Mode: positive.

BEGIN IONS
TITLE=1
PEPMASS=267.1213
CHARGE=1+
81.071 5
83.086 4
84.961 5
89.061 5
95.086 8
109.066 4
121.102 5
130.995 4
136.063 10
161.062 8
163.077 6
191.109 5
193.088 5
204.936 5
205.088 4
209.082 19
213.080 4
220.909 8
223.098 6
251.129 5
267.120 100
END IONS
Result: Ion formula probably C12H20NaO5+. Another ion of the same compound would help confirm this. RT = 109 s

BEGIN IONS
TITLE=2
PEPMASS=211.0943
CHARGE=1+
80.948 9
84.960 38
88.076 23
88.953 37
93.070 8 C7H9+
95.050 27 C6H7O+
95.087 7 C7H11+
99.044 55 C5H7O2+
105.071 7 C8H9+
107.086 11 C8H11+
109.066 23 C7H9O+
109.102 8 C8H13+
118.051 10
123.042 100 C5H8NaO2+
123.081 7 C8H11O+
135.082 10 C9H11O+
143.998 9
147.991 8
151.040 10
151.113 11
153.093 12
165.092 8
175.114 7
177.092 6
192.105 30
193.088 6
193.124 8
211.095 55 C9H16NaO4+ (precursor)
END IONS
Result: C9H16NaO4+; most likely C9H16O4 as [M+Na]+. No structure assigned. Confidence 0.76. RT = 110 s

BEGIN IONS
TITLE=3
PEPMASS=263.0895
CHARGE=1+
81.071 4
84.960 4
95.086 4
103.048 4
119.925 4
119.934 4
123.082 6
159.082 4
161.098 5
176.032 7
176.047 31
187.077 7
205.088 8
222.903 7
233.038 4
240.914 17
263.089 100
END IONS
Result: Ion formula probably C12H16NaO5+. This scan alone may not settle the call. RT = 111 s

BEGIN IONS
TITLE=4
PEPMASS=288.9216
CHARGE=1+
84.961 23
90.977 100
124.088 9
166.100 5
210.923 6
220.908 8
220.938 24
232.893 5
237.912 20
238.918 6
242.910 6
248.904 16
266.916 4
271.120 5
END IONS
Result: Reads as inorganic or metal-containing ion. Confidence 0.80. RT = 111 s

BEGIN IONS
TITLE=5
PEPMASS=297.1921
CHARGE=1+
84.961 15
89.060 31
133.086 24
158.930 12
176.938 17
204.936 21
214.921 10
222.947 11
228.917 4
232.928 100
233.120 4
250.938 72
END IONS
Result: C13H29O7+; most likely C13H28O7 as [M+H]+. No structure assigned. Much of the strong signal is not assigned to this ion. RT = 112 s

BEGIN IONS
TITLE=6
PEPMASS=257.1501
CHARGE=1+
84.961 4
86.873 1
124.077 2 C7H10NO+
137.062 2
137.072 2 C7H9N2O+
137.098 1
140.068 20
151.088 1
153.104 2
161.108 9 C10H13N2+
163.078 1
165.104 7
176.940 1
179.118 9 C10H15N2O+
193.134 8 C11H17N2O+
194.945 1
197.133 1
200.922 1
207.113 16 C11H15N2O2+
208.118 2
210.103 2
221.133 1
225.124 13 C11H17N2O3+
234.933 1
239.143 7
245.911 1
248.962 1
257.150 100 C12H21N2O4+ (precursor)
END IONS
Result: Ion formula probably C12H21N2O4+. Another ion of the same compound would help confirm this. Confidence 0.56. RT = 112 s

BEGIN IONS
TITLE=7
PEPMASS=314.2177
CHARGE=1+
84.960 15
87.045 5 C4H7O2+
89.060 100 C4H9O2+
102.092 17
123.117 7 C9H15+
133.086 78 C6H13O3+
177.114 7
203.108 7
232.932 29
233.120 5
250.919 6
250.938 31
261.116 6
297.190 30 C13H29O7+
END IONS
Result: Tentatively hexaethylene glycol monomethyl ether, COCCOCCOCCOCCOCCOCCO (C13H28O7, [M+NH4]+). Confidence 0.53. RT = 112 s.
Structure candidates for C13H28O7 [M+NH4]+, most likely first: 0.53 hexaethylene glycol monomethyl ether, COCCOCCOCCOCCOCCOCCO | 0.10 OCCCOCCOCCOCCOCCOCCO | 0.37 none of these

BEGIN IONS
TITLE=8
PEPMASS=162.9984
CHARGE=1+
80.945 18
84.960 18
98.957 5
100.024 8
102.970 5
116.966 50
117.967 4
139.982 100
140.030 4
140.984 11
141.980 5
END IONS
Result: Reads as inorganic or metal-containing ion. Confidence 0.80. RT = 113 s

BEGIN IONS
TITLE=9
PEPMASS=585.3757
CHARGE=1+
84.081 14 C5H10N+
102.091 100 C5H12NO+
123.117 16 C9H15+
128.108 4 C7H14NO+
202.107 28 C9H16NO4+
284.185 19 C15H26NO4+
302.199 4
385.275 8
585.374 80 C30H53N2O9+ (precursor)
END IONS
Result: Ion formula probably C30H53N2O9+. Confidence 0.69. RT = 113 s.
Structure candidates for C30H52N2O9 [M+H]+, most likely first: 0.10 CC1(C)CC(OC(=O)CCC(=O)OC2CC(C)(C)N(CCOC(=O)CCC(=O)O)C(C)(C)C2)CC(C)(C)N1CCO (in silico) | 0.90 none of these

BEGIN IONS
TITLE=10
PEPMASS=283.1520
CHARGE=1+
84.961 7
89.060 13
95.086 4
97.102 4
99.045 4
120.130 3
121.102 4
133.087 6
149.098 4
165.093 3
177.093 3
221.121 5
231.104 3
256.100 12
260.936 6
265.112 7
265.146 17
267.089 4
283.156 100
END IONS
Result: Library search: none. No confident formula. Fragments with one fitting formula: 121.102 C9H13+, 99.045 C5H7O2+, 97.102 C7H13+, 95.086 C7H11+, 89.060 C4H9O2+. Possible markers: 89.060 (polyethylene glycol unit). RT = 113 s

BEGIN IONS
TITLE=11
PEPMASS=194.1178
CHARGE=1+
107.049 5 C7H7O+
113.964 6
131.974 3
135.044 55 C8H7O2+
136.047 6
150.055 8 C8H8NO2+
178.050 12
194.118 100 C11H16NO2+ (precursor)
END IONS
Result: C11H16NO2+; most likely C11H15NO2 as [M+H]+. No structure assigned. Confidence 0.73. RT = 114 s

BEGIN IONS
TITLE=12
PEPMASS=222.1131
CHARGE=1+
103.075 100 C5H11O2+
113.964 8
119.049 8 C8H7O+
141.958 5
147.102 5
155.975 7
159.969 7
163.039 7 C9H7O3+
163.076 5 C10H11O2+
176.980 5
177.957 6
178.123 8 C11H16NO+
199.997 5
200.972 6
222.113 20 C12H16NO3+ (precursor)
END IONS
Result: Ion formula probably C12H16NO3+. Confidence 0.63. RT = 115 s

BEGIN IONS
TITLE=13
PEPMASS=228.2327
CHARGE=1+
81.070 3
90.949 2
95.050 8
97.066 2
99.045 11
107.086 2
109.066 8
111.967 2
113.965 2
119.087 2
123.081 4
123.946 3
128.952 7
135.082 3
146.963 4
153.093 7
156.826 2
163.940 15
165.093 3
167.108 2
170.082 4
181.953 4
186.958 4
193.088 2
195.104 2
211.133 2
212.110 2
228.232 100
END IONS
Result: Ion formula probably C14H30NO+. This scan alone may not settle the call. RT = 115 s

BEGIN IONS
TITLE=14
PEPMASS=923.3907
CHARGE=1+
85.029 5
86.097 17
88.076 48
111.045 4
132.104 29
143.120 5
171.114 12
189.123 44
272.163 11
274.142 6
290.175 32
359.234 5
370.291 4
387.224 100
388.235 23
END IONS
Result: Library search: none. No confident formula. Fragments with one fitting formula: 88.076 C4H10NO+, 86.097 C5H12N+, 85.029 C4H5O2+. Possible markers: 86.097 (leucine or isoleucine immonium). RT = 117 s

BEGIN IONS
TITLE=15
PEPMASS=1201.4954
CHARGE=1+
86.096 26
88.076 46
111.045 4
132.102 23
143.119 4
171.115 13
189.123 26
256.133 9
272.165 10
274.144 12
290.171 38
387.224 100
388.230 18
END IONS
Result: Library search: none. No confident formula. Fragments with one fitting formula: 88.076 C4H10NO+, 86.096 C5H12N+. Possible markers: 86.096 (leucine or isoleucine immonium). RT = 118 s

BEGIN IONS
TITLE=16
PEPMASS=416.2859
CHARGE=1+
76.057 5
85.929 6
87.045 5 C4H7O2+
89.060 100 C4H9O2+
89.883 7
103.040 35 C4H7O3+
133.086 78 C6H13O3+
140.069 8
152.179 6
177.100 8
177.114 37 C11H15NO+•
222.922 7
371.227 61 C16H35O9+
412.674 7
416.290 7 C18H42NO9+ (precursor)
END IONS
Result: Ion formula probably C18H42NO9+. Confidence 0.84. RT = 118 s

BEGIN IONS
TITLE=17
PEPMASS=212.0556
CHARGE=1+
88.076 5
95.049 23 C6H7O+
110.060 37 C6H8NO+
122.060 10 C7H8NO+
123.044 12 C7H7O2+
138.055 15 C7H8NO2+
149.047 6
151.026 9
166.050 100 C8H8NO3+
167.053 11
194.045 72 C9H8NO4+
195.048 11
END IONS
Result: [M+H]+ of C9H9NO5, probably DIMBOA, COc1ccc2c(c1)OC(O)C(=O)N2O. Likely class: Benzoxazines. Confidence 0.79. RT = 119 s.
Structure candidates for C9H9NO5 [M+H]+, most likely first: 0.79 DIMBOA, COc1ccc2c(c1)OC(O)C(=O)N2O | 0.21 none of these

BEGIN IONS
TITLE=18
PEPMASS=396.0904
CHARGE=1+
140.070 19 C7H10NO2+
185.042 100 C6H10NaO5+
186.047 6
203.053 20 C6H12NaO6+
231.051 39 C9H11O7+
END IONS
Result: [M+Na]+ of C15H19NO10; probably DIMBOA + O-Hex, COc1ccc2c(c1)OC(OC1OC(CO)C(O)C(O)C1O)C(=O)N2O or a near isomer. Confidence 0.83. RT = 119 s.
Structure candidates for C15H19NO10 [M+Na]+, most likely first: 0.83 DIMBOA + O-Hex, COc1ccc2c(c1)OC(OC1OC(CO)C(O)C(O)C1O)C(=O)N2O | 0.17 none of these

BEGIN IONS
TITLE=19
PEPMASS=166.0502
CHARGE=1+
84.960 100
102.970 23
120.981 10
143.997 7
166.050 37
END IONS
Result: Ion formula C8H8NO3+; adduct and structure open. Possibly formed in the source. Much of the strong signal is not assigned to this ion. RT = 120 s

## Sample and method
Source: Zea mays with Bacillus subtilis
Instrument: Q-Exactive
Study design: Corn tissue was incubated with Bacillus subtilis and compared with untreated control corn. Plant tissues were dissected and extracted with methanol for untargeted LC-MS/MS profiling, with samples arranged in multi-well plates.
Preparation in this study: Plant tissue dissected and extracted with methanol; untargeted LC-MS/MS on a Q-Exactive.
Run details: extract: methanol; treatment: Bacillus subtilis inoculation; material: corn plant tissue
Title: Corn-Bacillus Interaction V
